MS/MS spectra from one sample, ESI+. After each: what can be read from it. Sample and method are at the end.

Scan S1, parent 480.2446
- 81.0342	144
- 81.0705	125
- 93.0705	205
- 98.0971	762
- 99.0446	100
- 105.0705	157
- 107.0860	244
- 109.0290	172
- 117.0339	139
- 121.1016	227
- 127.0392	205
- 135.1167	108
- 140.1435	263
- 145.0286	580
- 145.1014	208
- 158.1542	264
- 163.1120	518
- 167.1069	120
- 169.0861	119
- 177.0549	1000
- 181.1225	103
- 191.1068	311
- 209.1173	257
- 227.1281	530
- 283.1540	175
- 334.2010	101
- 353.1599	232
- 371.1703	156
By mass alone: 163.1120 C11H15O+, 158.1542 C9H20NO+, 145.1014 C11H13+, 140.1435 C9H18N+, 135.1167 C10H15+, 127.0392 C6H7O3+, 121.1016 C9H13+, 109.0290 C6H5O2+, 107.0860 C8H11+, 105.0705 C8H9+, 99.0446 C5H7O2+, 98.0971 C6H12N+, 93.0705 C7H9+, 81.0705 C6H9+, 81.0342 C5H5O+. CE 27.5.

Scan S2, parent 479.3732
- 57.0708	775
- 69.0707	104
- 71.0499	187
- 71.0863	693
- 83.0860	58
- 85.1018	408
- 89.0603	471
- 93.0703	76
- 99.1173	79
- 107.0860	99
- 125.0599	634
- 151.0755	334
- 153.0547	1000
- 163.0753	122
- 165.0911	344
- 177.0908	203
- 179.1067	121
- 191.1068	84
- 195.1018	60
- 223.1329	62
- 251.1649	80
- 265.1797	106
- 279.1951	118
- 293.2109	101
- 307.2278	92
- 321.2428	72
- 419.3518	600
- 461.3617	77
Ion C29H51O5+, likely [M+H]+ of C29H50O5; structure open. (p = 0.70). CE 27.5.
Peaks: 57.0708: C4H9+; 69.0707: C5H9+; 71.0499: C4H7O+; 71.0863: C5H11+; 83.0860: C6H11+; 85.1018: C6H13+; 93.0703: C7H9+; 99.1173: C7H15+; 107.0860: C8H11+; 125.0599: C7H9O2+; 151.0755: C9H11O2+; 153.0547: C8H9O3+; 163.0753: C10H11O2+; 165.0911: C10H13O2+; 177.0908: C11H13O2+; 179.1067: C11H15O2+; 191.1068: C12H15O2+; 195.1018: C11H15O3+; 223.1329: C13H19O3+; 251.1649: C15H23O3+; 265.1797: C16H25O3+; 307.2278: C19H31O3+; 321.2428: C20H33O3+

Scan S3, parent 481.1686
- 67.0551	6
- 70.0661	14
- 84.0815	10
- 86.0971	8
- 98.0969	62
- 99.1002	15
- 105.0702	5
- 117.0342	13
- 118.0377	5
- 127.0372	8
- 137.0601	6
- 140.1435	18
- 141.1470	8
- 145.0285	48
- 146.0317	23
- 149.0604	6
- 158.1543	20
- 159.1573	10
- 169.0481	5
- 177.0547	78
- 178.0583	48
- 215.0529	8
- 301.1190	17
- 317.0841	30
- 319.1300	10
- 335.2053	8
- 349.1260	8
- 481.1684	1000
By mass alone: 158.1543 C9H20NO+, 140.1435 C9H18N+, 137.0601 C8H9O2+, 105.0702 C8H9+, 98.0969 C6H12N+, 86.0971 C5H12N+, 84.0815 C5H10N+. CE 27.5.

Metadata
Source given for the study: Sedum alfredii
Acquired on: Q Exactive
Data set: Reference metabolome of Sedum alfredii, several tissues, redundant spectra removed
